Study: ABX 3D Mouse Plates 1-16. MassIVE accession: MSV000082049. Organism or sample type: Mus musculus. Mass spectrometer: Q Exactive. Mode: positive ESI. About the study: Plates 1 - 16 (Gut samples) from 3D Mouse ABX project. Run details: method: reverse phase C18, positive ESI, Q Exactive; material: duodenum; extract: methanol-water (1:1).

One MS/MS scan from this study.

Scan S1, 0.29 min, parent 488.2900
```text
1. 70.0654; 53 = C4H8N+
2. 72.0810; 27 = C4H10N+
3. 84.0445; 11 = C4H6NO+
4. 84.0808; 76 = C5H10N+
5. 86.0965; 42 = C5H12N+
6. 98.0964; 10 = C6H12N+
7. 102.0549; 9 = C4H8NO2+
8. 110.0712; 27 = C5H8N3+
9. 129.1022; 100
10. 130.0862; 15 = C6H12NO2+
11. 147.0764; 9 = C5H11N2O3+
12. 147.1127; 24 = C6H15N2O2+
13. 155.0815; 7 = C7H11N2O2+
14. 156.0768; 8 = C6H10N3O2+
15. 175.1188; 7 = C6H15N4O2+
16. 185.1649; 12 = C10H21N2O+
17. 229.0929; 9 = C8H13N4O4+
18. 244.1294; 7 = C10H18N3O4+
19. 244.1658; 9 = C11H22N3O3+
20. 258.1440; 11 = C11H20N3O4+
21. 272.1712; 9 = C11H22N5O3+
22. 488.2846; 20 = C22H42N5O5S+ (precursor)
```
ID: Best ion formula, uncertain: C22H42N5O5S+. A better scan would help confirm this.
